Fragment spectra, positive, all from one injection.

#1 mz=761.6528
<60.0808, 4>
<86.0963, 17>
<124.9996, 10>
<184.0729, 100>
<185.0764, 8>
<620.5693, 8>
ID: Ion C43H90N2O6P+, likely [M+H]+ of C43H89N2O6P; structure open. The spectrum may be mixed. Eluted at 548 s. Energy setting: 32.
Peaks:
86.0963 = C5H12N+
124.9996 = C2H6O4P+
184.0729 = C5H15NO4P+
620.5693 = C36H79NO4P+ loss of C7H11NO2

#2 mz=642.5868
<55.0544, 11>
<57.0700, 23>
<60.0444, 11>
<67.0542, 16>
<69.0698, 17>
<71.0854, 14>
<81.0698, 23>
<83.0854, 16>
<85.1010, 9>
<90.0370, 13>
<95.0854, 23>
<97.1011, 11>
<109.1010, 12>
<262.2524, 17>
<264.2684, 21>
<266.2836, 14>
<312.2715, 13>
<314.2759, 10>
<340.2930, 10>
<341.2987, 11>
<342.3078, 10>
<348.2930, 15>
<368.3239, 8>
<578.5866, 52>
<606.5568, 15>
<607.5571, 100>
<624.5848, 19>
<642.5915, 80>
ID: By mass alone: 109.1010 C8H13+, 97.1011 C7H13+, 95.0854 C7H11+, 85.1010 C6H13+, 83.0854 C6H11+, 81.0698 C6H9+, 71.0854 C5H11+, 69.0698 C5H9+, 67.0542 C5H7+, 60.0444 C2H6NO+, 57.0700 C4H9+, 55.0544 C4H7+. No confident formula. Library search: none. Eluted at 559 s. Energy setting: 32.

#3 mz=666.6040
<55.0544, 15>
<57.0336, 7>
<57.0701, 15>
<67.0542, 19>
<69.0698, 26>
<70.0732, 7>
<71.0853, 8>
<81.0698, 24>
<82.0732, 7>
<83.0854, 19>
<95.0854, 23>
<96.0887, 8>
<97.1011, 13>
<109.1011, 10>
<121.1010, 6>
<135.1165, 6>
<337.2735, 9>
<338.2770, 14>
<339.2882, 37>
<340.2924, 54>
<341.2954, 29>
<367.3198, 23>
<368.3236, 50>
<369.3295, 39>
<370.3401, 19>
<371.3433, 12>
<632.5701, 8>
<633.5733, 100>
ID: Ion formula C41H80NO5+; adduct and structure open. Eluted at 562 s. Energy setting: 32.

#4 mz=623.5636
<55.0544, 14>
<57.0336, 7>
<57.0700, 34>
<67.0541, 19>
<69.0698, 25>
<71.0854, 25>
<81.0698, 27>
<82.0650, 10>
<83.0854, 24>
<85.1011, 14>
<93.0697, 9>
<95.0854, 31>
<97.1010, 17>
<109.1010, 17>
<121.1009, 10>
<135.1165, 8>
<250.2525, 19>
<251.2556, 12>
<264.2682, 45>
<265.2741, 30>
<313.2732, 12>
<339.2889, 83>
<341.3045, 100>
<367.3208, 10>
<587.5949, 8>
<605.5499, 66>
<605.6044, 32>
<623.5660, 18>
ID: Best ion formula, uncertain: C39H75O5+. Eluted at 562 s. Energy setting: 32.
Peaks:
55.0544 = C4H7+
57.0336 = C3H5O+
57.0700 = C4H9+
67.0541 = C5H7+
69.0698 = C5H9+
71.0854 = C5H11+
81.0698 = C6H9+
83.0854 = C6H11+
85.1011 = C6H13+
93.0697 = C7H9+
95.0854 = C7H11+
97.1010 = C7H13+
109.1010 = C8H13+
135.1165 = C10H15+
313.2732 = C19H37O3+
339.2889 = C21H39O3+
341.3045 = C21H41O3+
367.3208 = C23H43O3+
605.5499 = C39H73O4+ loss of H2O
623.5660 = C39H75O5+ (precursor)

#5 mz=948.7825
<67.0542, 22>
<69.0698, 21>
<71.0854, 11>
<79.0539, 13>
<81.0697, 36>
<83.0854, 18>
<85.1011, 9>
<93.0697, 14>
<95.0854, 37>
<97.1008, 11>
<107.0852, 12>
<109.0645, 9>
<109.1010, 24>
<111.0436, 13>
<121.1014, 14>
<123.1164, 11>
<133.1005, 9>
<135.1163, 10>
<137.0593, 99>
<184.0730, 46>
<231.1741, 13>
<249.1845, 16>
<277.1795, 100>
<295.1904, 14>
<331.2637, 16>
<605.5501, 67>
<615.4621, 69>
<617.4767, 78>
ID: By mass alone: 135.1163 C10H15+, 133.1005 C10H13+, 109.1010 C8H13+, 107.0852 C8H11+, 97.1008 C7H13+, 95.0854 C7H11+, 93.0697 C7H9+, 85.1011 C6H13+, 83.0854 C6H11+, 81.0697 C6H9+, 79.0539 C6H7+, 71.0854 C5H11+, 69.0698 C5H9+, 67.0542 C5H7+. No confident formula. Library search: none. Eluted at 563 s. Energy setting: 32.

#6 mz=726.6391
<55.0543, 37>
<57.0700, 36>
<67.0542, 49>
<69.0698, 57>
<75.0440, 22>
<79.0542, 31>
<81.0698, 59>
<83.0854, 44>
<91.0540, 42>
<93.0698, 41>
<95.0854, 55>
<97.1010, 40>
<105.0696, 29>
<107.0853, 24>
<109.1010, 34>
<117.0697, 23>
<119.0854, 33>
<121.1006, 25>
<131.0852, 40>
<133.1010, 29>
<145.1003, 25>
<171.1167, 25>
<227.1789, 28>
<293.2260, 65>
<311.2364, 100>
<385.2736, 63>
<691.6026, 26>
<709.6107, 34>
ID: Ion C47H84NO4+, likely [M+NH4]+ of C47H80O4; structure open. Likely class: Glycerolipids. Eluted at 564 s. Energy setting: 32.
Peaks:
55.0543 = C4H7+
57.0700 = C4H9+
67.0542 = C5H7+
69.0698 = C5H9+
75.0440 = C3H7O2+
79.0542 = C6H7+
81.0698 = C6H9+
83.0854 = C6H11+
91.0540 = C7H7+
93.0698 = C7H9+
95.0854 = C7H11+
97.1010 = C7H13+
105.0696 = C8H9+
107.0853 = C8H11+
109.1010 = C8H13+
117.0697 = C9H9+
119.0854 = C9H11+
131.0852 = C10H11+
133.1010 = C10H13+
145.1003 = C11H13+
171.1167 = C13H15+
227.1789 = C17H23+
293.2260 = C22H29+
311.2364 = C22H31O+
385.2736 = C25H37O3+
691.6026 = C47H79O3+ loss of H2O + NH3
709.6107 = C47H81O4+ loss of NH3

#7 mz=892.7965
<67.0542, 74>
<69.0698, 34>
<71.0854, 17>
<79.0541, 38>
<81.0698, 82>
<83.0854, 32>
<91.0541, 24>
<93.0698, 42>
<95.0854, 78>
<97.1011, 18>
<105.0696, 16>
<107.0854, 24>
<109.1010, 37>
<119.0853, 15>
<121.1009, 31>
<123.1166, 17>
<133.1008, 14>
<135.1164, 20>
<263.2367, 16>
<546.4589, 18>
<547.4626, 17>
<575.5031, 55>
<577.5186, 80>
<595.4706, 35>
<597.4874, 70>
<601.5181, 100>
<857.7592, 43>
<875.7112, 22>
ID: Ion formula C55H106NO7+; adduct and structure open. Eluted at 574 s. Energy setting: 32.
Peaks:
67.0542 = C5H7+
69.0698 = C5H9+
71.0854 = C5H11+
79.0541 = C6H7+
81.0698 = C6H9+
83.0854 = C6H11+
91.0541 = C7H7+
93.0698 = C7H9+
95.0854 = C7H11+
97.1011 = C7H13+
105.0696 = C8H9+
107.0854 = C8H11+
109.1010 = C8H13+
119.0853 = C9H11+
133.1008 = C10H13+
135.1164 = C10H15+
263.2367 = C18H31O+
575.5031 = C37H67O4+
577.5186 = C37H69O4+
857.7592 = C55H101O6+ loss of H2O + NH3

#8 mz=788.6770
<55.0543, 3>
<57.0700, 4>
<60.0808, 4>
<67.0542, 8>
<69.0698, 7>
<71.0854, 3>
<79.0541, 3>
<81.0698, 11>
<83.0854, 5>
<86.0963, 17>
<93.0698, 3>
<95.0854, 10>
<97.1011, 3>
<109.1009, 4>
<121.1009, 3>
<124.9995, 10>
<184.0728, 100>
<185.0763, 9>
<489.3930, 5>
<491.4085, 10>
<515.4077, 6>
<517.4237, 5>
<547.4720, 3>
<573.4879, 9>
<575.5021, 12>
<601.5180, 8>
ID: By mass alone: 95.0854 C7H11+, 86.0963 C5H12N+, 83.0854 C6H11+, 81.0698 C6H9+, 69.0698 C5H9+, 67.0542 C5H7+. No confident formula. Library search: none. Eluted at 577 s. Energy setting: 32.

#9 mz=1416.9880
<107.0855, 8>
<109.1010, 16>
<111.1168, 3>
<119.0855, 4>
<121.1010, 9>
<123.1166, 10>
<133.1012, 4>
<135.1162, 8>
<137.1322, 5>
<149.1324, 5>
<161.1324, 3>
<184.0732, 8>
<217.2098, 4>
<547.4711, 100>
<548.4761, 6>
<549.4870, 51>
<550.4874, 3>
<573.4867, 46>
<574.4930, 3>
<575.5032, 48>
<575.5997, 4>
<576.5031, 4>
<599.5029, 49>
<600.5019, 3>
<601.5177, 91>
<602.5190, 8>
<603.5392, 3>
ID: Best ion formula, uncertain: C77H144NO17P2+. Some main peaks are unassigned, so the spectrum may be mixed. Eluted at 580 s. Energy setting: 32.

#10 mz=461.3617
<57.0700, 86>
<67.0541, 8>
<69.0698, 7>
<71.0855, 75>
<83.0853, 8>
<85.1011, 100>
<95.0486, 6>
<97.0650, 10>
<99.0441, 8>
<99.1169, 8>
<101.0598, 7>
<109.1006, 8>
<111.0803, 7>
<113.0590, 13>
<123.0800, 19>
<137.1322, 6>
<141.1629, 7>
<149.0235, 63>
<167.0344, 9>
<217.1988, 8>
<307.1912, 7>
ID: [M+H]+ of C29H48O4; a weak lead is CC(C)CCCCCCCCOC(=O)c1ccccc1C(=O)OCCCCCCCC(C)C or something close to it. Likely class: Benzene and substituted derivatives. Eluted at 589 s. Energy setting: 32.
Chance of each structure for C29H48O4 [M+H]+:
CC(C)CCCCCCCCOC(=O)c1ccccc1C(=O)OCCCCCCCC(C)C 9%
1-O-decyl 2-O-undecyl benzene-1,2-dicarboxylate, CCCCCCCCCCCOC(=O)c1ccccc1C(=O)OCCCCCCCCCC 8%
CC(C)CCCCCCCCCCOC(=O)c1ccccc1C(=O)OCCCCCC(C)C 5%
1-O-decyl 2-O-(9-methyldecyl) benzene-1,2-dicarboxylate, CCCCCCCCCCOC(=O)c1ccccc1C(=O)OCCCCCCCCC(C)C 4%
2-O-(8-methylnonyl) 1-O-undecyl benzene-1,2-dicarboxylate, CCCCCCCCCCCOC(=O)c1ccccc1C(=O)OCCCCCCCC(C)C 3%
none of these 71%
Peaks:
57.0700 = C4H9+
67.0541 = C5H7+
69.0698 = C5H9+
71.0855 = C5H11+
83.0853 = C6H11+
85.1011 = C6H13+
95.0486 = C6H7O+
97.0650 = C6H9O+
99.0441 = C5H7O2+
99.1169 = C7H15+
101.0598 = C5H9O2+
109.1006 = C8H13+
111.0803 = C7H11O+
113.0590 = C6H9O2+
137.1322 = C10H17+
141.1629 = C10H21+
149.0235 = C8H5O3+
167.0344 = C8H7O4+
307.1912 = C18H27O4+ loss of C11H22

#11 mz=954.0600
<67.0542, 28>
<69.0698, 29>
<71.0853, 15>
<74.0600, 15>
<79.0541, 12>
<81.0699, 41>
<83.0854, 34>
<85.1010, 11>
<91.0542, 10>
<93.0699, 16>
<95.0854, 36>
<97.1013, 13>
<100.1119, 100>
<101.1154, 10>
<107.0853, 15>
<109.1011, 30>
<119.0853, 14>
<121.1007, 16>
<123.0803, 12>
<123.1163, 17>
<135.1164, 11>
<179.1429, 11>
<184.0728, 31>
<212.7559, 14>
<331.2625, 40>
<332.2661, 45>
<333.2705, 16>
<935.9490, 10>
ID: By mass alone: 135.1164 C10H15+, 119.0853 C9H11+, 109.1011 C8H13+, 107.0853 C8H11+, 100.1119 C6H14N+, 97.1013 C7H13+, 95.0854 C7H11+, 93.0699 C7H9+, 91.0542 C7H7+, 85.1010 C6H13+, 83.0854 C6H11+, 81.0699 C6H9+, 79.0541 C6H7+, 74.0600 C3H8NO+, 71.0853 C5H11+, 69.0698 C5H9+, 67.0542 C5H7+. No confident formula. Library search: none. Eluted at 590 s. Energy setting: 32.

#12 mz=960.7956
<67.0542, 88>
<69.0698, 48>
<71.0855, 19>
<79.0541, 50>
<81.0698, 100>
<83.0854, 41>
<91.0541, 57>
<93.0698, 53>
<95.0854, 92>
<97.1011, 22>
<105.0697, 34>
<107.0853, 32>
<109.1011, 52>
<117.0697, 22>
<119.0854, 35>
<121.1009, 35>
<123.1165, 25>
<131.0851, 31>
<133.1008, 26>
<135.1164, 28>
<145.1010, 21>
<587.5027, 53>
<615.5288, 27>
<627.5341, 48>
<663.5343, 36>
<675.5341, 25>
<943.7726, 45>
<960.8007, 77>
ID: Ion C62H106NO6+, likely [M+NH4]+ of C62H102O6; structure open. Likely class: Glycerolipids. A better scan would help confirm this. Eluted at 591 s. Energy setting: 32.
Peaks:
67.0542 = C5H7+
69.0698 = C5H9+
71.0855 = C5H11+
79.0541 = C6H7+
81.0698 = C6H9+
83.0854 = C6H11+
91.0541 = C7H7+
93.0698 = C7H9+
95.0854 = C7H11+
97.1011 = C7H13+
105.0697 = C8H9+
107.0853 = C8H11+
109.1011 = C8H13+
117.0697 = C9H9+
119.0854 = C9H11+
131.0851 = C10H11+
133.1008 = C10H13+
135.1164 = C10H15+
145.1010 = C11H13+
587.5027 = C38H67O4+
627.5341 = C41H71O4+
663.5343 = C44H71O4+
675.5341 = C45H71O4+
943.7726 = C62H103O6+ loss of NH3
960.8007 = C62H106NO6+ (precursor)

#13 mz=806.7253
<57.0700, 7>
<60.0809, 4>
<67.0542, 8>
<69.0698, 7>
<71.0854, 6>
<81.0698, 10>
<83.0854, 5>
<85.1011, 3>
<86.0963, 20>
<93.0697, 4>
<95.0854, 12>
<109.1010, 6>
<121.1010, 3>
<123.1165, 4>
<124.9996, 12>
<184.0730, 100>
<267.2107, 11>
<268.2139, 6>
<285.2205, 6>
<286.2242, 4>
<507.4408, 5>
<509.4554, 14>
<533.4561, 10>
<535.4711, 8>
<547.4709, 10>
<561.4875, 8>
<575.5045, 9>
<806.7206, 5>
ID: By mass alone: 109.1010 C8H13+, 95.0854 C7H11+, 86.0963 C5H12N+, 83.0854 C6H11+, 81.0698 C6H9+, 71.0854 C5H11+, 69.0698 C5H9+, 67.0542 C5H7+, 57.0700 C4H9+. No confident formula. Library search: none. Eluted at 594 s. Energy setting: 32.

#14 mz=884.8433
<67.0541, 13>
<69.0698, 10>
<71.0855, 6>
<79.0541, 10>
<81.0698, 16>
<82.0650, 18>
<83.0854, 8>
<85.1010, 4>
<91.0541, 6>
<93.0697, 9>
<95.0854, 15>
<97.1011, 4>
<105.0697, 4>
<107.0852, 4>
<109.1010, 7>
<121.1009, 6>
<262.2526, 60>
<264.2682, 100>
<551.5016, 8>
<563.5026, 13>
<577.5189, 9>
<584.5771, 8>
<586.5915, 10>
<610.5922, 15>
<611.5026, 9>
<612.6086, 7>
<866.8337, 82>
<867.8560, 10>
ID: Precursor loses H2O to 866.8337. By mass alone: 109.1010 C8H13+, 95.0854 C7H11+, 93.0697 C7H9+, 91.0541 C7H7+, 83.0854 C6H11+, 82.0650 C5H8N+, 81.0698 C6H9+, 79.0541 C6H7+, 71.0855 C5H11+, 69.0698 C5H9+, 67.0541 C5H7+. No confident formula. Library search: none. The spectrum may be mixed. Eluted at 600 s. Energy setting: 32.

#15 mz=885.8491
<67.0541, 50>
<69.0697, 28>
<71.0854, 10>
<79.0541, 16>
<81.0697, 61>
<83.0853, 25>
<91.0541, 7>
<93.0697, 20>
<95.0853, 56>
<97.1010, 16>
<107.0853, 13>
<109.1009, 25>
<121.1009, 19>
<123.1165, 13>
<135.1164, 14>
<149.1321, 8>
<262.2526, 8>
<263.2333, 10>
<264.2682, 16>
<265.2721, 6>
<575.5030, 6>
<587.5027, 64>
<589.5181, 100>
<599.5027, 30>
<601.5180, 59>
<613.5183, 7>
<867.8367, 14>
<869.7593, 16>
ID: Precursor loses H2O to 867.8367. By mass alone: 149.1321 C11H17+, 135.1164 C10H15+, 109.1009 C8H13+, 107.0853 C8H11+, 97.1010 C7H13+, 95.0853 C7H11+, 93.0697 C7H9+, 91.0541 C7H7+, 83.0853 C6H11+, 81.0697 C6H9+, 79.0541 C6H7+, 71.0854 C5H11+, 69.0697 C5H9+, 67.0541 C5H7+. No confident formula. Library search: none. Eluted at 601 s. Energy setting: 32.

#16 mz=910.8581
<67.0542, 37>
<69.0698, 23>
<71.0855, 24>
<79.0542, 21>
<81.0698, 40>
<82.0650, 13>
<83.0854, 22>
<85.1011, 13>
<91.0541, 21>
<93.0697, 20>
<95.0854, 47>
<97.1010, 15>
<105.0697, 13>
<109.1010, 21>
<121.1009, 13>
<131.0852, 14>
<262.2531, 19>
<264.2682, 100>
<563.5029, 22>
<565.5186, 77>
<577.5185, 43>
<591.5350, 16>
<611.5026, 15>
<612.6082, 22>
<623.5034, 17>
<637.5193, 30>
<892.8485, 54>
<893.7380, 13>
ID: Precursor loses H2O to 892.8485. By mass alone: 131.0852 C10H11+, 109.1010 C8H13+, 105.0697 C8H9+, 97.1010 C7H13+, 95.0854 C7H11+, 93.0697 C7H9+, 91.0541 C7H7+, 85.1011 C6H13+, 83.0854 C6H11+, 82.0650 C5H8N+, 81.0698 C6H9+, 79.0542 C6H7+, 71.0855 C5H11+, 69.0698 C5H9+, 67.0542 C5H7+. No confident formula. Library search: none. The spectrum may be mixed. Eluted at 601 s. Energy setting: 32.

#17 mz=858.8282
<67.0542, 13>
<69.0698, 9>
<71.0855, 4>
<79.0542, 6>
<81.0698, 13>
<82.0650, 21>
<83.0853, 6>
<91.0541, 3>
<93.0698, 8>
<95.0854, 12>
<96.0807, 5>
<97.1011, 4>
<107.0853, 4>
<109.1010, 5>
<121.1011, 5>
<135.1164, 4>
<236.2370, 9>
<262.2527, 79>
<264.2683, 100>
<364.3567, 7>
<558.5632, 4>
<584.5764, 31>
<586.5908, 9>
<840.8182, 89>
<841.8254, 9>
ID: Precursor loses H2O to 840.8182. By mass alone: 109.1010 C8H13+, 95.0854 C7H11+, 93.0698 C7H9+, 83.0853 C6H11+, 82.0650 C5H8N+, 81.0698 C6H9+, 79.0542 C6H7+, 69.0698 C5H9+, 67.0542 C5H7+. No confident formula. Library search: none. Eluted at 601 s. Energy setting: 32.

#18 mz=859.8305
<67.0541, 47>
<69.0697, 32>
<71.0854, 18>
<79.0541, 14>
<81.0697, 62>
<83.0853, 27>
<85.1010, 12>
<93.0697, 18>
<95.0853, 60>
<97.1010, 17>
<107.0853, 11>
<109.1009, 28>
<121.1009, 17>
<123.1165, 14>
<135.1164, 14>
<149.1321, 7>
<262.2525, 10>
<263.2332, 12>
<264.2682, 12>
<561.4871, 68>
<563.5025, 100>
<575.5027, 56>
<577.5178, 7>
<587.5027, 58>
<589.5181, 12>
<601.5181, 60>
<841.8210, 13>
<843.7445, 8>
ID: Precursor loses H2O to 841.8210. By mass alone: 149.1321 C11H17+, 135.1164 C10H15+, 109.1009 C8H13+, 107.0853 C8H11+, 97.1010 C7H13+, 95.0853 C7H11+, 93.0697 C7H9+, 85.1010 C6H13+, 83.0853 C6H11+, 81.0697 C6H9+, 79.0541 C6H7+, 71.0854 C5H11+, 69.0697 C5H9+, 67.0541 C5H7+. No confident formula. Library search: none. Eluted at 602 s. Energy setting: 32.

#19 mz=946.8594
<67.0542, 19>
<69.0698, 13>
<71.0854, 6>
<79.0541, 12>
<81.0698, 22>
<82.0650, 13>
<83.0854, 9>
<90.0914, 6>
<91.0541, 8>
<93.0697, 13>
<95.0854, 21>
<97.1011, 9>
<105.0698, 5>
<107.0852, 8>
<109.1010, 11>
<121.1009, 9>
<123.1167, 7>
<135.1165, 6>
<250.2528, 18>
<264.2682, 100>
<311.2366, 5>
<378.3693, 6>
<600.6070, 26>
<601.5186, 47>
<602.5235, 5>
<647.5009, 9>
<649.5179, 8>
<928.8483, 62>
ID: Precursor loses H2O to 928.8483. By mass alone: 135.1165 C10H15+, 109.1010 C8H13+, 107.0852 C8H11+, 97.1011 C7H13+, 95.0854 C7H11+, 93.0697 C7H9+, 91.0541 C7H7+, 90.0914 C4H12NO+, 83.0854 C6H11+, 82.0650 C5H8N+, 81.0698 C6H9+, 79.0541 C6H7+, 71.0854 C5H11+, 69.0698 C5H9+, 67.0542 C5H7+. No confident formula. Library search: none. Eluted at 602 s. Energy setting: 32.

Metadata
Organism: Mus musculus
MS platform: Thermo Q Exactive HF hybrid Orbitrap
Material: liver
Medium: standard chow diet
Study: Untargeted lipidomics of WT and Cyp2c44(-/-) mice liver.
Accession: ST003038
